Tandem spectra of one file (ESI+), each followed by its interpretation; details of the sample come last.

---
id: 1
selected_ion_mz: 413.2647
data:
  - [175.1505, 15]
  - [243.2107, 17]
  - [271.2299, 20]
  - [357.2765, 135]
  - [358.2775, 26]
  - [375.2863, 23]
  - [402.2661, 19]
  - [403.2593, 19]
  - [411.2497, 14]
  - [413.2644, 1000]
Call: Likely formula C24H38O4 ([M+Na]+, ion C24H38NaO4+). Class: Steroids and steroid derivatives. Estimated probability 0.81. Retention time: 6.2 min.
Chance of each structure for C24H38O4 [M+Na]+: 0.33 Apocholic acid, CC(CCC(=O)O)C1CCC2=C3CCC4CC(O)CCC4(C)C3CC(O)C21C | 0.05 3beta,6beta-Dihydroxychol-4-en-24-oic Acid, CC(CCC(=O)O)C1CCC2C3CC(O)C4=CC(O)CCC4(C)C3CCC12C | 0.04 3beta,19-Dihydroxychol-5-en-24-oic Acid, CC(CCC(=O)O)C1CCC2C3CC=C4CC(O)CCC4(CO)C3CCC12C | 0.58 none of these
Assigned peaks: 413.2644: C24H38NaO4+ precursor | 357.2765: C22H38NaO2+ (C2O2 lost) | 243.2107: C18H27+

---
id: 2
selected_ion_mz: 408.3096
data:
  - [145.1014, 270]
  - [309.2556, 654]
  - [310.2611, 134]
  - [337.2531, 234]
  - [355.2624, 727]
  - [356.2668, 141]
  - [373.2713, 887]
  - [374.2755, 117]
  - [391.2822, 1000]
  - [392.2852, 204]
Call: Composition C24H42NO4+; not identified further. A better scan would help confirm this. Retention time: 6.2 min.

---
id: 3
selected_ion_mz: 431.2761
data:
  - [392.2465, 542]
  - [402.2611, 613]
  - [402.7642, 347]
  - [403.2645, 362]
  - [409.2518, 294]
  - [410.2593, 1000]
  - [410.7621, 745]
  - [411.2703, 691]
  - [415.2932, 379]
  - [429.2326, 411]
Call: Ion formula probably C24H40NaO5+. This ion alone may not settle the call. Much of the strong signal is not assigned to this ion. Retention time: 6.3 min.

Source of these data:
Organism: Mus musculus
Instrument: maXis
Extract: ethanol-water (9:1)
Strain: FVB
Antibiotics: none
Method: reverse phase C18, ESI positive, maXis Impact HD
Time: 5 months
Treatment: high-fat diet
Material: feces
Health: NASH driven HCC, TGFbRflox/flox
Study: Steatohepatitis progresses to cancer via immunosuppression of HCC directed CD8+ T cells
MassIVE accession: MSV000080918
